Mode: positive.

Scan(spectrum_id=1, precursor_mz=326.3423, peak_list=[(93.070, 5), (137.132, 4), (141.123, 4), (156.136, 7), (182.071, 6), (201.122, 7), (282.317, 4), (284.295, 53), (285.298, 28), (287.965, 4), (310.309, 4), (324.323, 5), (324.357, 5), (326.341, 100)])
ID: Tentative composition C21H44NO+. (p = 0.81). Retention time: 8.4 min.
Peak assignments: m/z 326.341 C21H44NO+ precursor | m/z 310.309 C20H40NO+ | m/z 284.295 C18H38NO+ | m/z 137.132 C10H17+ | m/z 93.070 C7H9+
Ranked candidates for C21H43NO [M+H]+: N-propan-2-yloctadecanamide, CCCCCCCCCCCCCCCCCC(=O)NC(C)C, p=14% | 16-methyl-N-propan-2-ylheptadecanamide, CC(C)CCCCCCCCCCCCCCC(=O)NC(C)C, p=6% | other, p=80%

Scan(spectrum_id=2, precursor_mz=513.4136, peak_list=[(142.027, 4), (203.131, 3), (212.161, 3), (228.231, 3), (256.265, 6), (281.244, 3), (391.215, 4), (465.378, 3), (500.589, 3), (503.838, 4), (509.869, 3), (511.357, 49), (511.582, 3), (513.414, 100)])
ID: Tentative composition C28H58NaO6+. Another ion of the same compound would help confirm this. Retention time: 8.5 min.

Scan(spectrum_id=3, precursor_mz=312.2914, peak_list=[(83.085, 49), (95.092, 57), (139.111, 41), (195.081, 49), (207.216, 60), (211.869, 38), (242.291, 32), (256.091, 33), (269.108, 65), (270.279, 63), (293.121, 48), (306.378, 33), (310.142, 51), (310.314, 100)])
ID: Tentative composition C19H38NO2+. This scan alone may not settle the call. Retention time: 8.1 min.

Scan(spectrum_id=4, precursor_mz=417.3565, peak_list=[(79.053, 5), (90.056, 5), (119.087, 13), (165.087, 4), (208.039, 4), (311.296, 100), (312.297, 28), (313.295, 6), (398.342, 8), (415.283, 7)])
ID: Tentative composition C24H49O5+. This scan alone may not settle the call. Retention time: 8.2 min.

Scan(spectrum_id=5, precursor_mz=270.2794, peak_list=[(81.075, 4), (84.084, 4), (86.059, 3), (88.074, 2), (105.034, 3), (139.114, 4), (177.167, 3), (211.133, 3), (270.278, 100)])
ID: Composition C17H36NO+; not identified further. This scan alone may not settle the call. Retention time: 8.2 min.

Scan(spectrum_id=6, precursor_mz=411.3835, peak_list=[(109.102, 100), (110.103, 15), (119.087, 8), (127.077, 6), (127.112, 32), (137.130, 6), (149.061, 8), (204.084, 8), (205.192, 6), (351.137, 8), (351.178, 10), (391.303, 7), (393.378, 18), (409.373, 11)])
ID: Composition C26H51O3+; not identified further. This scan alone may not settle the call. (p = 0.96). Retention time: 8.4 min.
Peak assignments: m/z 127.112 C8H15O+ | m/z 109.102 C8H13+
Ranked candidates for C26H50O3 [M+H]+: 4-(oxolan-2-yl)butan-2-yl octadecanoate, CCCCCCCCCCCCCCCCCC(=O)OC(C)CCC1CCCO1, p=12% | octyl (Z,12R)-12-hydroxyoctadec-9-enoate, CCCCCCCCOC(=O)CCCCCCCC=CCC(O)CCCCCC, p=4% | 6-(oxiran-2-yl)hexyl octadecanoate, CCCCCCCCCCCCCCCCCC(=O)OCCCCCCC1CO1, p=4% | other, p=80%

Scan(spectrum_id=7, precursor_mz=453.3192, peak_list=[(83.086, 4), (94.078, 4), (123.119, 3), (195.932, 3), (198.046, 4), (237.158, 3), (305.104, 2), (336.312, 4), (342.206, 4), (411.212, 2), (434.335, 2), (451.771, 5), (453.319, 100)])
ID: Tentative composition C26H45O6+. This scan alone may not settle the call. Retention time: 8.0 min.

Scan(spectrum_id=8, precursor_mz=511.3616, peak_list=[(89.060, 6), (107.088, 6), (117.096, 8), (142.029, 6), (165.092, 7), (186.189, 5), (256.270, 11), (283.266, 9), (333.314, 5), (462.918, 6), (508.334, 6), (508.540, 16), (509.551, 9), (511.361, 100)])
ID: Tentative composition C27H52NaO7+. Another ion of the same compound would help confirm this. Retention time: 8.5 min.

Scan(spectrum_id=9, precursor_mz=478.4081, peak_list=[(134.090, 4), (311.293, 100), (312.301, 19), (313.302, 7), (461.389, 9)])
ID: Composition C26H56NO6+; not identified further. Much of the strong signal is not assigned to this ion. Retention time: 8.2 min.

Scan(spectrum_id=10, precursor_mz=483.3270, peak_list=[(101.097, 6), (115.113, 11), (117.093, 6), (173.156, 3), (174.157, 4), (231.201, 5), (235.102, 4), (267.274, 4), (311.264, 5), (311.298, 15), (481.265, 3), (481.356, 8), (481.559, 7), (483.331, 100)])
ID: Tentative composition C25H48NaO7+. Another ion of the same compound would help confirm this. Retention time: 8.0 min.

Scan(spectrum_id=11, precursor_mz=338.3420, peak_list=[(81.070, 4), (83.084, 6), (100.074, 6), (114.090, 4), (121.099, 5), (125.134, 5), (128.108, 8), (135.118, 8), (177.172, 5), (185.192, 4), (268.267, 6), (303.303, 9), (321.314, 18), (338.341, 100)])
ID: Composition C22H44NO+; not identified further. This scan alone may not settle the call. Retention time: 8.4 min.

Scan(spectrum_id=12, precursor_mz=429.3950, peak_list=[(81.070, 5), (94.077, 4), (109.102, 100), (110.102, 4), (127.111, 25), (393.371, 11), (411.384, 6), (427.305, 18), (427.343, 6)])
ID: Composition C26H53O4+; not identified further. This scan alone may not settle the call. Retention time: 8.4 min.

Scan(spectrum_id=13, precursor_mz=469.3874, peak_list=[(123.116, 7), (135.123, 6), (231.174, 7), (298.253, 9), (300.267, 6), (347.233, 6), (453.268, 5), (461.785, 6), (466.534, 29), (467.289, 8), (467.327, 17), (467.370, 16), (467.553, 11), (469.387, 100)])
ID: Tentative composition C26H54NaO5+. Another ion of the same compound would help confirm this. Retention time: 8.6 min.

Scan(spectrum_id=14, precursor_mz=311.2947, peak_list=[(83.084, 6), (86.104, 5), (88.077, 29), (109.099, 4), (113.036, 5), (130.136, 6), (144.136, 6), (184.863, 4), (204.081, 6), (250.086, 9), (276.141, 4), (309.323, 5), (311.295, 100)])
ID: Ion C20H39O2+, likely [M+H]+ of C20H38O2; structure open. Retention time: 8.1 min.

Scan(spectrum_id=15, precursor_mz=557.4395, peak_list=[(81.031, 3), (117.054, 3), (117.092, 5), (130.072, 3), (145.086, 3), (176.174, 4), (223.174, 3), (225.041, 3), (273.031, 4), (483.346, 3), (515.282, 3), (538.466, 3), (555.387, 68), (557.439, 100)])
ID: Tentative composition C30H62NaO7+. Another ion of the same compound would help confirm this. Retention time: 8.5 min.

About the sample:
Sample origin: Homo sapiens
Acquired on: maXis
Study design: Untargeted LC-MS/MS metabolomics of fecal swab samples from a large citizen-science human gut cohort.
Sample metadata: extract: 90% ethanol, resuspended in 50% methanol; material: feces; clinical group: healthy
Title: AmericanGut3K dataset
